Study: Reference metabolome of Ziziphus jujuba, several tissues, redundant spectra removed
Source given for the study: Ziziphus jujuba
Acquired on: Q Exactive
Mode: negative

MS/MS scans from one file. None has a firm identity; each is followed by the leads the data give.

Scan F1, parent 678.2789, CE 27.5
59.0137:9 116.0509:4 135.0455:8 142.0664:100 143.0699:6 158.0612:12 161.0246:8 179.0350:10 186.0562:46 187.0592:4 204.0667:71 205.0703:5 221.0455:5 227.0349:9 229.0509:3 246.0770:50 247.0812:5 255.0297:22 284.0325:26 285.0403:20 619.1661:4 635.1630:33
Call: By mass alone: 142.0664 C10H8N-, 59.0137 C2H3O2-.

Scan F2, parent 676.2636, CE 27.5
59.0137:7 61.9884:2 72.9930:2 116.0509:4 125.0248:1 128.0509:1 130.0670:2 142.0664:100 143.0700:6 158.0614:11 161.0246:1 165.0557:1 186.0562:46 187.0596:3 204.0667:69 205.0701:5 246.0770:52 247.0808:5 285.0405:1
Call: By mass alone: 142.0664 C10H8N-, 59.0137 C2H3O2-.

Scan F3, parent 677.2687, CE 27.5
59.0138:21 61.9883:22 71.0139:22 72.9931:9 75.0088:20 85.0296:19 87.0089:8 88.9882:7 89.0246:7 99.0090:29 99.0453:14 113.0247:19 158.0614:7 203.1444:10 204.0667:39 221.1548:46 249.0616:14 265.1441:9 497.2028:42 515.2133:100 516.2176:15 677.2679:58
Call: By mass alone: 113.0247 C5H5O3-, 99.0453 C5H7O2-, 99.0090 C4H3O3-, 89.0246 C3H5O3-, 87.0089 C3H3O3-, 85.0296 C4H5O2-, 75.0088 C2H3O3-, 72.9931 C2HO3-, 71.0139 C3H3O2-, 59.0138 C2H3O2-. Often a marker: 113.0247 (hexuronic acid or hexose fragment); isomers are possible.

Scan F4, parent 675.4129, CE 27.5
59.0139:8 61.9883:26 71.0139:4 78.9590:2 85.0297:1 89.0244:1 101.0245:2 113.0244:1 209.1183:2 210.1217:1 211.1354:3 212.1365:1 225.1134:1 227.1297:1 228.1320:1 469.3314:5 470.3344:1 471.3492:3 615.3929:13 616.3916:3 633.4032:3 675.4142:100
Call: Neutral losses: C2H2O to 633.4032, C2H4O2 to 615.3929. By mass alone: 101.0245 C4H5O3-, 71.0139 C3H3O2-, 59.0139 C2H3O2-.

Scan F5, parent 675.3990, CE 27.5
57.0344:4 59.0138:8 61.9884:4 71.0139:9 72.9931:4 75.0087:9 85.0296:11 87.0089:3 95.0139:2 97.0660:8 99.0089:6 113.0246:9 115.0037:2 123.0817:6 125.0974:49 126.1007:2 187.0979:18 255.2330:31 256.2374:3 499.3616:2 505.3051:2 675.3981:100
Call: By mass alone: 125.0974 C8H13O-, 123.0817 C8H11O-, 113.0246 C5H5O3-, 99.0089 C4H3O3-, 97.0660 C6H9O-, 87.0089 C3H3O3-, 85.0296 C4H5O2-, 75.0087 C2H3O3-, 72.9931 C2HO3-, 71.0139 C3H3O2-, 59.0138 C2H3O2-, 57.0344 C3H5O-. Often a marker: 113.0246 (hexuronic acid or hexose fragment); isomers are possible. Ranked ion formulas (unconfirmed): C40H55N2O7- 0.10.

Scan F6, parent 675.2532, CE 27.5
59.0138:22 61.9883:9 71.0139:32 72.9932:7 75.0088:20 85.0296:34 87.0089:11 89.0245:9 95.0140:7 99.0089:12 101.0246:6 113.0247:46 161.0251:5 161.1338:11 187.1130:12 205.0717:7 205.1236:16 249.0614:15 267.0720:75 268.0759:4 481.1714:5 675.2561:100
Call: By mass alone: 161.1338 C12H17-, 113.0247 C5H5O3-, 101.0246 C4H5O3-, 99.0089 C4H3O3-, 95.0140 C5H3O2-, 89.0245 C3H5O3-, 87.0089 C3H3O3-, 85.0296 C4H5O2-, 75.0088 C2H3O3-, 72.9932 C2HO3-, 71.0139 C3H3O2-, 59.0138 C2H3O2-. Often a marker: 113.0247 (hexuronic acid or hexose fragment); isomers are possible.

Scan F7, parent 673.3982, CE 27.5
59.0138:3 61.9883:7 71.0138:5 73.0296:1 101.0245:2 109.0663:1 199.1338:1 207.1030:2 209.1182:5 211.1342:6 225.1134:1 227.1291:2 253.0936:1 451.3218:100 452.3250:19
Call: Ranked ion formulas (unconfirmed): C37H58N2O7P- 0.16.

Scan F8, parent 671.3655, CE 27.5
55.0188:2 59.0138:14[C2H3O2-] 61.9883:16 71.0139:35[C3H3O2-] 73.0296:11[C3H5O2-] 83.0140:5[C4H3O2-] 85.0296:15[C4H5O2-] 89.0246:7[C3H5O3-] 95.0139:3 97.0296:2 99.0089:5[C4H3O3-] 101.0246:29[C4H5O3-] 113.0247:16[C5H5O3-] 119.0353:2 125.0246:2 143.0354:2 159.0301:3 161.0457:15[C6H9O5-] 209.1186:5[C12H17O3-] 449.2915:8[C26H41O6-] 611.3452:100[C32H51O11- loss of C2H4O2] 612.3491:22
Call: Best ion formula, uncertain: C34H55O13-. (p = 0.88)

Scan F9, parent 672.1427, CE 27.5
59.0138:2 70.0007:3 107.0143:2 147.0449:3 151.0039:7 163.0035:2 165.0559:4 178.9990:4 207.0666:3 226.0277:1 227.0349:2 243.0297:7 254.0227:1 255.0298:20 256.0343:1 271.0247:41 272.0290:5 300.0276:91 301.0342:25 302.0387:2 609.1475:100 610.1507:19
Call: Unassigned.

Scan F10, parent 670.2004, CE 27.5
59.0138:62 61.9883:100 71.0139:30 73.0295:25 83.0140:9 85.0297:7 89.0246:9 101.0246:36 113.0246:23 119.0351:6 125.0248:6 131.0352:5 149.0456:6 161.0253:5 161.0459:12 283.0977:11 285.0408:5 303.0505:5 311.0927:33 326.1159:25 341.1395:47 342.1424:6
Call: By mass alone: 161.0459 C6H9O5-, 149.0456 C5H9O5-, 131.0352 C5H7O4-, 125.0248 C6H5O3-, 119.0351 C4H7O4-, 113.0246 C5H5O3-, 101.0246 C4H5O3-, 89.0246 C3H5O3-, 85.0297 C4H5O2-, 83.0140 C4H3O2-, 73.0295 C3H5O2-, 71.0139 C3H3O2-, 59.0138 C2H3O2-. Often a marker: 113.0246 (hexuronic acid or hexose fragment); isomers are possible. Ranked ion formulas (unconfirmed): C26H40NO17S- 0.25.

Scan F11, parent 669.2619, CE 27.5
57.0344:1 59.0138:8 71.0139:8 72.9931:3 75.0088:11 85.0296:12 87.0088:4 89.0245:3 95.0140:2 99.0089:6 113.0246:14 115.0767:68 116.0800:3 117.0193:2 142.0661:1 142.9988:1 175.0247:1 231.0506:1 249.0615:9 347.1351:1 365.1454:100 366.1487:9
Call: Ranked ion formulas (unconfirmed): C28H45O18- 0.55. Under C28H45O18-: main product ions: 365.1454 C15H25O10-, 249.0615 C9H13O8-, 115.0767 C6H11O2-, 113.0246 C5H5O3-, 99.0089 C4H3O3-, 85.0296 C4H5O2-, 75.0088 C2H3O3-, 71.0139 C3H3O2-, 59.0138 C2H3O2-.

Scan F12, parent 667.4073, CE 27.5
59.0138:15[C2H3O2-] 61.9883:6 71.0139:19[C3H3O2-] 72.9931:1 83.0137:1 85.0295:1 89.0246:23[C3H5O3-] 101.0245:11[C4H5O3-] 113.0246:6[C5H5O3-] 119.0353:5[C4H7O4-] 131.0352:2 143.0352:2 149.0457:2 161.0459:3 179.0563:17[C6H11O6-] 407.3322:1 469.3314:10[C30H45O4-] 470.3311:2 487.3430:100[C30H47O5-] 488.3460:18 631.3862:8[C36H55O9- loss of 2 H2O] 632.3893:2
Call: Best ion formula, uncertain: C36H59O11-. (p = 0.73)

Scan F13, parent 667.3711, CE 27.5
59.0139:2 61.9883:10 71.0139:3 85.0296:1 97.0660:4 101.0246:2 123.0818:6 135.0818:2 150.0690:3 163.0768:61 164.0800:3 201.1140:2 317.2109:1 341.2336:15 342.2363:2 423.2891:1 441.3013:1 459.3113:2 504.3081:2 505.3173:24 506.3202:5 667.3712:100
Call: By mass alone: 123.0818 C8H11O-, 97.0660 C6H9O-, 71.0139 C3H3O2-.

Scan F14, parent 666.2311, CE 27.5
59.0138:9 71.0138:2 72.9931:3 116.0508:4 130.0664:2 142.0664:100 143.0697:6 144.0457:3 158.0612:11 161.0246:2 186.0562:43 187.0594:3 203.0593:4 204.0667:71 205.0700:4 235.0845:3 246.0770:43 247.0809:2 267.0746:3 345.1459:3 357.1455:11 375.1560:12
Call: By mass alone: 142.0664 C10H8N-, 59.0138 C2H3O2-.

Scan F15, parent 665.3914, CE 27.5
59.0138:7[C2H3O2-] 61.9883:9 71.0139:9[C3H3O2-] 71.0502:1 89.0246:10[C3H5O3-] 101.0246:7[C4H5O3-] 104.9283:1 113.0249:2 119.0352:3 143.0354:1 149.0460:1 161.0459:2 179.0564:7[C6H11O6-] 423.3297:1 425.3059:1 437.3072:1 441.3393:1 467.3166:14[C30H43O4-] 468.3199:2 485.3274:100[C30H45O5-] 486.3309:20
Call: C36H57O11-; most likely C36H58O11 as [M-H]-. No structure assigned. (p = 0.78)

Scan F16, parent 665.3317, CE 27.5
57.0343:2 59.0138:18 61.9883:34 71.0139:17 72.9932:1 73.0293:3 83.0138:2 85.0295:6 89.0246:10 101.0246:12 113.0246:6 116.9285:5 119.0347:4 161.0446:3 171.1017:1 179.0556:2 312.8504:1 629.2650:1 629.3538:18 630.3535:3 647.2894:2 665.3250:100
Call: By mass alone: 113.0246 C5H5O3-, 101.0246 C4H5O3-, 89.0246 C3H5O3-, 85.0295 C4H5O2-, 73.0293 C3H5O2-, 71.0139 C3H3O2-, 59.0138 C2H3O2-, 57.0343 C3H5O-. Often a marker: 113.0246 (hexuronic acid or hexose fragment), 89.0246 (lactate); isomers are possible.

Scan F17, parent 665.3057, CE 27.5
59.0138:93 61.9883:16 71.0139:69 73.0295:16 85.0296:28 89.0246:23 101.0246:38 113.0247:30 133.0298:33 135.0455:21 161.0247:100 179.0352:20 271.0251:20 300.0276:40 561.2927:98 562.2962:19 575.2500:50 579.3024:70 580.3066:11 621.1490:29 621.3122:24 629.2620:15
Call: By mass alone: 113.0247 C5H5O3-, 101.0246 C4H5O3-, 89.0246 C3H5O3-, 85.0296 C4H5O2-, 73.0295 C3H5O2-, 71.0139 C3H3O2-, 59.0138 C2H3O2-. Often a marker: 113.0247 (hexuronic acid or hexose fragment), 89.0246 (lactate); isomers are possible.

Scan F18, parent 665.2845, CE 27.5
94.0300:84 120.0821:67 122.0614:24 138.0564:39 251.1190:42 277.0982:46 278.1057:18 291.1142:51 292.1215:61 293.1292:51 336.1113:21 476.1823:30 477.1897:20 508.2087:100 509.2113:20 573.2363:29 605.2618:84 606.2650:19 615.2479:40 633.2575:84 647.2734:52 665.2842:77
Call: By mass alone: 138.0564 C7H8NO2-, 122.0614 C7H8NO-, 120.0821 C8H10N-, 94.0300 C5H4NO-.

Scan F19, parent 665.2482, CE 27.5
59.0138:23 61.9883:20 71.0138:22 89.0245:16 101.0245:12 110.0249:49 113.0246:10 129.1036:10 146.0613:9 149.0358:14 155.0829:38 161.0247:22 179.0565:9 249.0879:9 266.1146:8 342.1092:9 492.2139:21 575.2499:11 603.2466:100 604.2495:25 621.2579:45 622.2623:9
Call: By mass alone: 155.0829 C7H11N2O2-, 129.1036 C6H13N2O-, 113.0246 C5H5O3-, 110.0249 C5H4NO2-, 101.0245 C4H5O3-, 89.0245 C3H5O3-, 71.0138 C3H3O2-, 59.0138 C2H3O2-. Often a marker: 89.0245 (lactate); isomers are possible.

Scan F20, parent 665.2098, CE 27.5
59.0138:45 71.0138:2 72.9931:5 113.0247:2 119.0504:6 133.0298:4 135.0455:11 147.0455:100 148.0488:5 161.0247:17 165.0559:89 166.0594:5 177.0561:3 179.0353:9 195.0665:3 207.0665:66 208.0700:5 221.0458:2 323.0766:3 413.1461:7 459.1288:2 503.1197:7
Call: By mass alone: 72.9931 C2HO3-, 59.0138 C2H3O2-. Ranked ion formulas (unconfirmed): C32H33N4O12- 0.08.

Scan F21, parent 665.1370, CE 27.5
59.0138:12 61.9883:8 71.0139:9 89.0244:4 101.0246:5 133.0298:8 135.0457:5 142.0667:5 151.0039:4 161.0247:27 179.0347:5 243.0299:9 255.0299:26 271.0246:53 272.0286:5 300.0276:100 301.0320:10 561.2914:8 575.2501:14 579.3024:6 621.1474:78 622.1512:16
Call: Neutral losses: CO2 to 621.1474. By mass alone: 71.0139 C3H3O2-, 59.0138 C2H3O2-.

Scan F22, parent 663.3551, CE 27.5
59.0138:2[C2H3O2-] 61.9884:6 71.0138:1 117.0350:10[C8H5O-] 119.0505:2[C8H7O-] 121.0296:2[C7H5O2-] 134.8952:1 145.0299:30[C9H5O2-] 146.0336:1 177.0555:1[C10H9O3-] 439.3232:5 483.3139:3[C31H39N4O-] 485.3271:1 513.3231:4[C32H41N4O2-] 514.3243:1 515.3275:2[C33H43N2O3-] 575.3751:4[C38H47N4O- loss of C2O4] 601.3568:4[C39H45N4O2- loss of CH2O3] 617.3489:1[C39H45N4O3- loss of CH2O2] 619.3666:9[C39H47N4O3- loss of CO2] 620.3703:2 663.3554:100[precursor]
Call: Best ion formula, uncertain: C40H47N4O5-. (p = 0.53)
